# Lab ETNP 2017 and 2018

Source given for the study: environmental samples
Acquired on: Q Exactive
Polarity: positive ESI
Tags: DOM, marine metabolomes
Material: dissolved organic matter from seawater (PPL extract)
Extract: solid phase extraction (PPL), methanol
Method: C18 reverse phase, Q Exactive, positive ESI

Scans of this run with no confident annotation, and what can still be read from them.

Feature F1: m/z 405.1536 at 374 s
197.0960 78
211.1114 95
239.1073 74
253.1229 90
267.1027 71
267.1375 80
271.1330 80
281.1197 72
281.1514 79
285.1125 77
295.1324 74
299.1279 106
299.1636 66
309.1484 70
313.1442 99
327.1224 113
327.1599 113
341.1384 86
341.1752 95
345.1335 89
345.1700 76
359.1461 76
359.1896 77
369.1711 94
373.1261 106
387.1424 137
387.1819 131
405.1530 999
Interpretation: Likely calcium adduct ion: CaC15H29N2O8+. Confidence 0.69.

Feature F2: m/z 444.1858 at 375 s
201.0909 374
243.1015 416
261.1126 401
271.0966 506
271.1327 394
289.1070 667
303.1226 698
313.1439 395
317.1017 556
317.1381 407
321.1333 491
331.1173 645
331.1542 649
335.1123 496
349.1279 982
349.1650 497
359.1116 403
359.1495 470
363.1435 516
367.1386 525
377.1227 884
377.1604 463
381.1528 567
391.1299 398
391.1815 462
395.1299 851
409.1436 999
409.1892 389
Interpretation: Fragments: 377.1227 C19H21O8+, 349.1279 C18H21O7+, 303.1226 C17H19O5+. Ion C20H30NO10+, likely [M+NH4]+ of C20H26O10; structure open. Confidence 0.95.

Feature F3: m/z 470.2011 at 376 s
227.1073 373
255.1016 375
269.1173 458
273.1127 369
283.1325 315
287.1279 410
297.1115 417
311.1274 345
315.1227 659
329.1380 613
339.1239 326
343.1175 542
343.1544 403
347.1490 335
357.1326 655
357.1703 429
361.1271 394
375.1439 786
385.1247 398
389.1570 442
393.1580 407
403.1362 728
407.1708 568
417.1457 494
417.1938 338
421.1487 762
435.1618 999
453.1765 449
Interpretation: Fragment formulas: 421.1487 C21H25O9+, 375.1439 C20H23O7+. Composition C22H32NO10+; not identified further. Confidence 1.00.

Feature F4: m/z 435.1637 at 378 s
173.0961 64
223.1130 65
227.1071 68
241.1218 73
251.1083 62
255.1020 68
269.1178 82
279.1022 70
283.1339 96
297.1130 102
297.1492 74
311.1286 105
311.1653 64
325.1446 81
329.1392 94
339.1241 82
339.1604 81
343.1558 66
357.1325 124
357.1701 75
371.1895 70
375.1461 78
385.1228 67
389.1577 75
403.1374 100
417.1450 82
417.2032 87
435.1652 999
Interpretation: Likely metal adduct ion. Confidence 0.58.

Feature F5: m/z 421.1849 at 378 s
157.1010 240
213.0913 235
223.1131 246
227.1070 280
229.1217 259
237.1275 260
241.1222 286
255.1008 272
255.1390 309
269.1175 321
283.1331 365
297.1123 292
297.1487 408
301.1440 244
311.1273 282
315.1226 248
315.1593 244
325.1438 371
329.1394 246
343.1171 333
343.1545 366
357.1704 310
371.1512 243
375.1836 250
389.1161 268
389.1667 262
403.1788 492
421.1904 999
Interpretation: Peaks explained: 343.1545 C20H23O5+, 343.1171 C19H19O6+, 325.1438 C20H21O4+, 297.1487 C19H21O3+, 283.1331 C18H19O3+, 269.1175 C17H17O3+. Ion C22H29O8+, likely [M+H]+ of C22H28O8; structure open. Confidence 0.94.

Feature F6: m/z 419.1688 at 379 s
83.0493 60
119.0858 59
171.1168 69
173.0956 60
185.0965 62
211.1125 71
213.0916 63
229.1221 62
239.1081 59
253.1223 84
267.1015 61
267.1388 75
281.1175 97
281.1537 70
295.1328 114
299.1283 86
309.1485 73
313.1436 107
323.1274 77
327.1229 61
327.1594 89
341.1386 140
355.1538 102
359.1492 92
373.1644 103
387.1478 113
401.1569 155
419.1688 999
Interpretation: Composition C22H27O8+; not identified further. This scan alone may not settle the call. Confidence 0.94.

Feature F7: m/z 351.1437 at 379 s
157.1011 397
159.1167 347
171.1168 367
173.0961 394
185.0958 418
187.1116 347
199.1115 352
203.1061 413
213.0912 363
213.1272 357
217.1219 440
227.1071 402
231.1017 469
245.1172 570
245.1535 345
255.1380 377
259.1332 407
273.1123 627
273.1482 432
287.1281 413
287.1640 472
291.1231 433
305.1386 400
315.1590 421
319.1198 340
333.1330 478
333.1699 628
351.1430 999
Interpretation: Main product ions: 333.1330 C18H21O6+, 273.1123 C16H17O4+, 245.1172 C15H17O3+. Ion C18H23O7+, likely [M+H]+ of C18H22O7; structure open. Confidence 0.89.

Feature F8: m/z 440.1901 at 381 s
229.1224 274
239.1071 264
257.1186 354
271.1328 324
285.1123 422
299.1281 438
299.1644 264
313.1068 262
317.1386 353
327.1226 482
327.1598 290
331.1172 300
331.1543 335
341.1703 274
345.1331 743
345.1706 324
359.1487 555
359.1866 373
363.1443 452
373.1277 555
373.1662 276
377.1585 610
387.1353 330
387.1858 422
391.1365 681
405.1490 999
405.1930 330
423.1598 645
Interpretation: Assigned ions: 377.1585 C20H25O7+, 373.1277 C20H21O7+, 363.1443 C19H23O7+, 359.1487 C20H23O6+, 345.1331 C19H21O6+, 327.1226 C19H19O5+. Ion C21H30NO9+, likely [M+NH4]+ of C21H26O9; structure open. Confidence 0.97.

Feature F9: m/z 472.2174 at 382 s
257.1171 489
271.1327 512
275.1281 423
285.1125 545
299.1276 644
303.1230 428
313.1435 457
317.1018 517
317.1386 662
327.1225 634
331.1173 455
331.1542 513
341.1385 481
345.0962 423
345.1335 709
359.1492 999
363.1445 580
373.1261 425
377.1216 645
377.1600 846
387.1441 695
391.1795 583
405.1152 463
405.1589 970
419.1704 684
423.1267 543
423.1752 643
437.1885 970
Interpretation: Peaks explained: 387.1441 C21H23O7+, 377.1600 C20H25O7+, 359.1492 C20H23O6+, 345.1335 C19H21O6+. Composition C22H34NO10+; not identified further.

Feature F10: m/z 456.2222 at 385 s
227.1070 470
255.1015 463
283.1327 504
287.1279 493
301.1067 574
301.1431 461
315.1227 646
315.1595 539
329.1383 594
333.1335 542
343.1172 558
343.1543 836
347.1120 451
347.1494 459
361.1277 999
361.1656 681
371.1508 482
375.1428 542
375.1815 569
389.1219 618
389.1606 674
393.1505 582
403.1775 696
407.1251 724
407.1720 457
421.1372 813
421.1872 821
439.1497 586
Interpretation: Assigned ions: 361.1656 C20H25O6+, 361.1277 C19H21O7+, 343.1543 C20H23O5+. Ion C22H34NO9+, likely [M+NH4]+ of C22H30O9; structure open.

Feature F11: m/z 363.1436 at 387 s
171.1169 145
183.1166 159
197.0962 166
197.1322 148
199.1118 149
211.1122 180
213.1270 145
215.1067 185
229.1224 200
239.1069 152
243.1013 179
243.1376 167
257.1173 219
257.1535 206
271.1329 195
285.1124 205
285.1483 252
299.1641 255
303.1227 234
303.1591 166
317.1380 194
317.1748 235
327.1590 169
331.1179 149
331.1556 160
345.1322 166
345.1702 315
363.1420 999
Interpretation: Peaks explained: 303.1227 C17H19O5+, 285.1483 C18H21O3+. Ion C19H23O7+, likely [M+H]+ of C19H22O7; structure open. Confidence 0.88.

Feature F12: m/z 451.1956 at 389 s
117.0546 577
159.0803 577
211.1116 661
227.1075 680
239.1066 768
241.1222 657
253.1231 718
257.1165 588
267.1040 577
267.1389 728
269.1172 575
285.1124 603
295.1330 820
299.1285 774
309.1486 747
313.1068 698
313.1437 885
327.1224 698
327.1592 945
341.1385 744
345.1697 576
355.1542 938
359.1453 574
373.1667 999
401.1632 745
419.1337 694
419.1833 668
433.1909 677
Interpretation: Main product ions: 355.1542 C21H23O5+, 327.1592 C20H23O4+, 313.1437 C19H21O4+, 299.1285 C18H19O4+. Composition C23H31O9+; not identified further. Confidence 0.99.

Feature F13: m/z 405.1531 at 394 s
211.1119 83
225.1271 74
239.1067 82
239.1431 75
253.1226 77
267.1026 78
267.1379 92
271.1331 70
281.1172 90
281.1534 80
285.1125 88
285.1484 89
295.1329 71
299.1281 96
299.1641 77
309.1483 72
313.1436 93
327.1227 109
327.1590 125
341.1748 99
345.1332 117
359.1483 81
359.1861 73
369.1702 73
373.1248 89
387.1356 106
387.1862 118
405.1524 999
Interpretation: Ion formula probably C21H25O8+. May be an in-source fragment. Confidence 0.88.

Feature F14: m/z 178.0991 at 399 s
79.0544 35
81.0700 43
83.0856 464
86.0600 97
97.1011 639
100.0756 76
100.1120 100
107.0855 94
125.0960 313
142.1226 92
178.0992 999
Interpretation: Main product ions: 97.1011 C7H13+, 83.0856 C6H11+. [M+H]+ of C8H16ClNO; best candidate, uncertain: 8-chlorooctanamide, NC(=O)CCCCCCCCl. Class: Fatty Acyls. Confidence 0.64.
Structure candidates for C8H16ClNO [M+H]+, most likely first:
- 64% 8-chlorooctanamide, NC(=O)CCCCCCCCl
- 36% something else

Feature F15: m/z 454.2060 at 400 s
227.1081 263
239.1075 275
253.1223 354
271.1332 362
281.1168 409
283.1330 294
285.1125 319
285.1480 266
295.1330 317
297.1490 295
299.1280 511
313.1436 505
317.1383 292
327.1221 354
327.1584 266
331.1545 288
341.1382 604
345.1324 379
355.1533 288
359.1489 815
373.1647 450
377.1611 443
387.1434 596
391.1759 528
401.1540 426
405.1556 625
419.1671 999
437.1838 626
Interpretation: Main product ions: 405.1556 C21H25O8+, 391.1759 C21H27O7+, 387.1434 C21H23O7+, 359.1489 C20H23O6+, 341.1382 C20H21O5+, 313.1436 C19H21O4+. Ion C22H32NO9+, likely [M+NH4]+ of C22H28O9; structure open. Confidence 0.97.
